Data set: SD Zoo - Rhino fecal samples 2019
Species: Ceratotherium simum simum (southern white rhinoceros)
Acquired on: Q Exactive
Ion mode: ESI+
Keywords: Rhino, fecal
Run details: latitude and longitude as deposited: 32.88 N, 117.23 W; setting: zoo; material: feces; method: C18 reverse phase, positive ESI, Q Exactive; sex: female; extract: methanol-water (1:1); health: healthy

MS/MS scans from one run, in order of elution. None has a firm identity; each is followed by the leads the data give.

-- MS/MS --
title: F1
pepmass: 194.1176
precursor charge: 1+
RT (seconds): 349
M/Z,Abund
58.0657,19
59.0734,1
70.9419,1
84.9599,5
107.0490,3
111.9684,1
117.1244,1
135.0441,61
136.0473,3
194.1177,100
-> [M]+ of C11H16NO2; best candidate, uncertain: (4-carboxyphenyl)methyl-trimethylazanium, C[N+](C)(C)Cc1ccc(C(=O)O)cc1. Confidence 0.58.
Assigned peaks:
  58.0657 = C3H8N+
  107.0490 = C7H7O+ loss of C4H9NO
  135.0441 = C8H7O2+ loss of C3H9N
  194.1177 = C11H16NO2+ (precursor)
Chance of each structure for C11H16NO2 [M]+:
  (4-carboxyphenyl)methyl-trimethylazanium, C[N+](C)(C)Cc1ccc(C(=O)O)cc1, p=0.58
  (3-carboxyphenyl)methyl-trimethylazanium, C[N+](C)(C)Cc1cccc(C(=O)O)c1, p=0.06
  other, p=0.36

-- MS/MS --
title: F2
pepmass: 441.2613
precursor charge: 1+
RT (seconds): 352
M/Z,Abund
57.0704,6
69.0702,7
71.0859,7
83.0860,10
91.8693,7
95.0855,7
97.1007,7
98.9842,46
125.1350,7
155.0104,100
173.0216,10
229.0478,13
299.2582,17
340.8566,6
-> A weak lead: LPG O-14:1, C20H41O8P, [M+H]+. Confidence 0.62.
Assigned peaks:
  57.0704 = C4H9+
  69.0702 = C5H9+
  71.0859 = C5H11+
  83.0860 = C6H11+
  95.0855 = C7H11+
  97.1007 = C7H13+
  98.9842 = H4O4P+
  155.0104 = C3H8O5P+
  173.0216 = C3H10O6P+
  229.0478 = C6H14O7P+
  299.2582 = C18H35O3+

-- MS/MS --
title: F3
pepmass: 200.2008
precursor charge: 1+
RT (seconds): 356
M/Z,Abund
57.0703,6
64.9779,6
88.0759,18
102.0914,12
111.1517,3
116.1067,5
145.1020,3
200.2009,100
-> [M+H]+ of C12H25NO; probably Dodecanamide, CCCCCCCCCCCC(N)=O or a near isomer. Confidence 0.78.
Assigned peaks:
  57.0703 = C4H9+
  88.0759 = C4H10NO+
  102.0914 = C5H12NO+ loss of C7H14
  116.1067 = C6H14NO+ loss of C6H12
  200.2009 = C12H26NO+ (precursor)
Chance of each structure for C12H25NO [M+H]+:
  Dodecanamide, CCCCCCCCCCCC(N)=O, p=0.78
  other, p=0.22

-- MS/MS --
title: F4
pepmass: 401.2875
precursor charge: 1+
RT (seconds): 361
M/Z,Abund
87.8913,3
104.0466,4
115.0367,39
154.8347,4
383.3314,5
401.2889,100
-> Ion C20H42NaO6+, likely [M+Na]+ of C20H42O6; structure open. A better scan would help confirm this. Confidence 0.80.
Assigned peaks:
  115.0367 = C3H8NaO3+
  401.2889 = C20H42NaO6+ (precursor)

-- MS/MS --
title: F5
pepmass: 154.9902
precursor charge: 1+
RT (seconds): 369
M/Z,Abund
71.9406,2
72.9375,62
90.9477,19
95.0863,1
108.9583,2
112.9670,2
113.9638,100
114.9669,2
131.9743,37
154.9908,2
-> Reads as inorganic or metal-containing ion. Confidence 0.80.

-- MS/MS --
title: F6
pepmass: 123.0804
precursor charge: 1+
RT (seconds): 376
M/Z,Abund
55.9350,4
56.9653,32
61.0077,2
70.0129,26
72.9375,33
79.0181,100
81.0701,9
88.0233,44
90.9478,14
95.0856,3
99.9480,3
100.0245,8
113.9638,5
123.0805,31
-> Ion C8H11O+, likely [M+H]+ of C8H10O; structure open. Much of the strong signal is not assigned to this ion.

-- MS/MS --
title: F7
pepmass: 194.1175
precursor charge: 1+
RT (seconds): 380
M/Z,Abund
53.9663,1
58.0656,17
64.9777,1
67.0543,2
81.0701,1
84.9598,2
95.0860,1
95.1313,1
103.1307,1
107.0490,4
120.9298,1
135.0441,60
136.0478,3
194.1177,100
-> [M]+ of C11H16NO2; best candidate, uncertain: (4-carboxyphenyl)methyl-trimethylazanium, C[N+](C)(C)Cc1ccc(C(=O)O)cc1. Confidence 0.57.
Assigned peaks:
  58.0656 = C3H8N+
  107.0490 = C7H7O+ loss of C4H9NO
  135.0441 = C8H7O2+ loss of C3H9N
  194.1177 = C11H16NO2+ (precursor)
Chance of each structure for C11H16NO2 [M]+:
  (4-carboxyphenyl)methyl-trimethylazanium, C[N+](C)(C)Cc1ccc(C(=O)O)cc1, p=0.57
  (3-carboxyphenyl)methyl-trimethylazanium, C[N+](C)(C)Cc1cccc(C(=O)O)c1, p=0.06
  other, p=0.37

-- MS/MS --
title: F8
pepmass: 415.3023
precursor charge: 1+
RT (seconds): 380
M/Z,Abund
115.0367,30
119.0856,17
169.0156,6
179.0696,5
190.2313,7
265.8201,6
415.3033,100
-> By mass alone: 119.0856 C9H11+.

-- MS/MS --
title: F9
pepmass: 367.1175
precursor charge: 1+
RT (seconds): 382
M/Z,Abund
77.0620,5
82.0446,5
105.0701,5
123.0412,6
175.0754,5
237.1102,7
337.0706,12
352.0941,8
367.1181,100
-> Ion formula probably C21H19O6+. Confidence 0.68.
Assigned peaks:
  105.0701 = C8H9+
  175.0754 = C11H11O2+
  337.0706 = C19H13O6+ loss of C2H6
  352.0941 = C20H16O6+•
  367.1181 = C21H19O6+ (precursor)
Chance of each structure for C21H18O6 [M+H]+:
  COc1c2c(c3oc(Oc4ccccc4)cc(=O)c3c1O)C=CC(C)(C)O2, p=0.11
  Racemoflavone, COc1cc(-c2cc(=O)c3c(O)cc4c(c3o2)C=CC(C)(C)O4)ccc1O, p=0.04
  C=C(C)C=Cc1c(O)cc(O)c2c(=O)cc(-c3ccc(O)c(OC)c3)oc12, p=0.03
  other, p=0.82

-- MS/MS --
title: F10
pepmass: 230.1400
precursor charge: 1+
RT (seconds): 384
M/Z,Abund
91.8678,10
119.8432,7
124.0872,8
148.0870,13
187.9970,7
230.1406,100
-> Ion formula probably C12H16N5+. A better scan would help confirm this.

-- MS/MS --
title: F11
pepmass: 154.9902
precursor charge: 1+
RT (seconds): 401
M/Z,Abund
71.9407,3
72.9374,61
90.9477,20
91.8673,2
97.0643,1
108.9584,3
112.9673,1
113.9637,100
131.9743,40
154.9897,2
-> Reads as inorganic or metal-containing ion. Confidence 0.80.

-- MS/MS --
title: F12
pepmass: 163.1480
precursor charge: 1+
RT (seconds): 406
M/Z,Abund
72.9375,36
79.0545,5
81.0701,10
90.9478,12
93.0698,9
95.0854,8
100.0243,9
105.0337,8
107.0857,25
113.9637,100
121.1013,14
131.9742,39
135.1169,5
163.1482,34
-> The ion is C12H19+. A better scan would help confirm this. Much of the strong signal is not assigned to this ion.

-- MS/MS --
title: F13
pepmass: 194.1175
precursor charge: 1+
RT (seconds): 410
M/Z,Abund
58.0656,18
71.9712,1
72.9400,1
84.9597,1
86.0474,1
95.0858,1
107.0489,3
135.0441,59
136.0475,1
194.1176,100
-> [M]+ of C11H16NO2; best candidate, uncertain: (4-carboxyphenyl)methyl-trimethylazanium, C[N+](C)(C)Cc1ccc(C(=O)O)cc1. Confidence 0.58.
Assigned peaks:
  58.0656 = C3H8N+
  107.0489 = C7H7O+ loss of C4H9NO
  135.0441 = C8H7O2+ loss of C3H9N
  194.1176 = C11H16NO2+ (precursor)
Chance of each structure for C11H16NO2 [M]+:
  (4-carboxyphenyl)methyl-trimethylazanium, C[N+](C)(C)Cc1ccc(C(=O)O)cc1, p=0.58
  (3-carboxyphenyl)methyl-trimethylazanium, C[N+](C)(C)Cc1cccc(C(=O)O)c1, p=0.06
  other, p=0.36

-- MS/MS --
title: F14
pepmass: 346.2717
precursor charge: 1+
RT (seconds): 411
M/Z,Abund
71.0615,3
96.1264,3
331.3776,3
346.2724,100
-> The ion is C20H37NNaO2+. This ion alone may not settle the call.

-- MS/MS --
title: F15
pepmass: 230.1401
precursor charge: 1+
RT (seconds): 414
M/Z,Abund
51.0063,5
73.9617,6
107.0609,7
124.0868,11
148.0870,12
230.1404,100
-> Ion formula probably C12H16N5+. Confidence 0.50.
Assigned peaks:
  107.0609 = C6H7N2+
  124.0868 = C6H10N3+
  148.0870 = C8H10N3+ loss of C4H6N2
  230.1404 = C12H16N5+ (precursor)

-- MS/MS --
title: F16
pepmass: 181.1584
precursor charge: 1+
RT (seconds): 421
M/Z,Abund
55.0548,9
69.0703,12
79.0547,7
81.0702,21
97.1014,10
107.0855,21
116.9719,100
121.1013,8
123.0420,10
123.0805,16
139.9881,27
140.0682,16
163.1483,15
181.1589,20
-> The ion is C12H21O+. Much of the strong signal is not assigned to this ion.

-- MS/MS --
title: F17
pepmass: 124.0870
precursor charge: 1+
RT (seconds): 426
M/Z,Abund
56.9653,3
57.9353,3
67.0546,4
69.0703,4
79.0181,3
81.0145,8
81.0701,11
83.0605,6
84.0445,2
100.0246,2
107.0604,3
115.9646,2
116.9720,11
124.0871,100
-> The ion is C6H10N3+.

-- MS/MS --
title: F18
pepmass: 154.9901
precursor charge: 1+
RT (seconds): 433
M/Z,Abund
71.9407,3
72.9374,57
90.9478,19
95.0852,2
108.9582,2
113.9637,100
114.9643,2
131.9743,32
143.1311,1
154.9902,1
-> Reads as inorganic or metal-containing ion. Confidence 0.80.

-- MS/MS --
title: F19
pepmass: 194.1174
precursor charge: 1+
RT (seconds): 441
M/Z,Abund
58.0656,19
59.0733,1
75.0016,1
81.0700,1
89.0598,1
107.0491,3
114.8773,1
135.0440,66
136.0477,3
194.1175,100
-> [M]+ of C11H16NO2; best candidate, uncertain: (4-carboxyphenyl)methyl-trimethylazanium, C[N+](C)(C)Cc1ccc(C(=O)O)cc1. Confidence 0.58.
Assigned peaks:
  58.0656 = C3H8N+
  107.0491 = C7H7O+ loss of C4H9NO
  135.0440 = C8H7O2+ loss of C3H9N
  194.1175 = C11H16NO2+ (precursor)
Chance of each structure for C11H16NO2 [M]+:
  (4-carboxyphenyl)methyl-trimethylazanium, C[N+](C)(C)Cc1ccc(C(=O)O)cc1, p=0.58
  (3-carboxyphenyl)methyl-trimethylazanium, C[N+](C)(C)Cc1cccc(C(=O)O)c1, p=0.06
  other, p=0.36

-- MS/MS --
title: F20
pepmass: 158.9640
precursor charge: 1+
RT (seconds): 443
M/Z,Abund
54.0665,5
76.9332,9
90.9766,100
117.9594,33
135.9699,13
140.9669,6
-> Reads as inorganic or metal-containing ion. Confidence 0.80.

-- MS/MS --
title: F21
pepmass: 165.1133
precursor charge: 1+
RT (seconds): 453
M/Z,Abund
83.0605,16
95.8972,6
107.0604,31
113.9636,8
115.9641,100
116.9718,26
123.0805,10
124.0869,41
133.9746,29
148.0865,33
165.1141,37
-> Ion formula probably C8H13N4+.

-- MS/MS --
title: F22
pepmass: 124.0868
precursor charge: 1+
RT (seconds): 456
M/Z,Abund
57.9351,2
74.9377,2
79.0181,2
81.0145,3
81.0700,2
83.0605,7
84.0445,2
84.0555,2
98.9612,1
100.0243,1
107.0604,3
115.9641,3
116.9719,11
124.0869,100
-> The ion is C6H10N3+.

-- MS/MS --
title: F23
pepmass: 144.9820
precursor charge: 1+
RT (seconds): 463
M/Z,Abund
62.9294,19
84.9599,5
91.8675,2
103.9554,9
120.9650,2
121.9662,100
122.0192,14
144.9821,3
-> Reads as inorganic or metal-containing ion. Confidence 0.80.

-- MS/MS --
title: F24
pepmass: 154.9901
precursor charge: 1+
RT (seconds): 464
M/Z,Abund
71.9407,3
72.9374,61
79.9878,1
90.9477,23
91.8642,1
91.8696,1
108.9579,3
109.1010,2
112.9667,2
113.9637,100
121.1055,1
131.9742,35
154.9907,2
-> Reads as inorganic or metal-containing ion. Confidence 0.80.

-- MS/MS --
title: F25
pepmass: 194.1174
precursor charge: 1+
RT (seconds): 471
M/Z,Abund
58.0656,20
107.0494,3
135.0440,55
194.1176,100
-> [M]+ of C11H16NO2; best candidate, uncertain: (4-carboxyphenyl)methyl-trimethylazanium, C[N+](C)(C)Cc1ccc(C(=O)O)cc1. Confidence 0.58.
Assigned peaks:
  58.0656 = C3H8N+
  107.0494 = C7H7O+ loss of C4H9NO
  135.0440 = C8H7O2+ loss of C3H9N
  194.1176 = C11H16NO2+ (precursor)
Chance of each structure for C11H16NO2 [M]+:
  (4-carboxyphenyl)methyl-trimethylazanium, C[N+](C)(C)Cc1ccc(C(=O)O)cc1, p=0.58
  (3-carboxyphenyl)methyl-trimethylazanium, C[N+](C)(C)Cc1cccc(C(=O)O)c1, p=0.06
  other, p=0.36

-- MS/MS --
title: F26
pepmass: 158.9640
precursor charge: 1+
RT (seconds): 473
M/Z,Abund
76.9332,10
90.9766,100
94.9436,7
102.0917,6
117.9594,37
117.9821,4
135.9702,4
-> Reads as inorganic or metal-containing ion. Confidence 0.80.

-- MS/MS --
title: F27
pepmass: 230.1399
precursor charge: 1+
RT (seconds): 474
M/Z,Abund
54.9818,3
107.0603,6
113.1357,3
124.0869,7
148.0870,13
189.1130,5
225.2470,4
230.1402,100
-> The ion is C12H16N5+. A better scan would help confirm this. Confidence 0.98.
Assigned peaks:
  107.0603 = C6H7N2+
  124.0869 = C6H10N3+
  148.0870 = C8H10N3+ loss of C4H6N2
  189.1130 = C10H13N4+ loss of C2H3N
  230.1402 = C12H16N5+ (precursor)

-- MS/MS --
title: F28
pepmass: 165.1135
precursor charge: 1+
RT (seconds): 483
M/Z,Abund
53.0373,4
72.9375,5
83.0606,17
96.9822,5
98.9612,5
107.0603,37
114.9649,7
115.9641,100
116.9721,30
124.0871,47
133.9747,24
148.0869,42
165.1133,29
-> Ion formula probably C8H13N4+.

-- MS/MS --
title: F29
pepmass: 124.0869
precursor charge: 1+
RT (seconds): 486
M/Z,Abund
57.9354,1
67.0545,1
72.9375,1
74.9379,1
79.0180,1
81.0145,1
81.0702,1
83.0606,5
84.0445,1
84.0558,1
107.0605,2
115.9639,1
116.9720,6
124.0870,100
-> The ion is C6H10N3+.
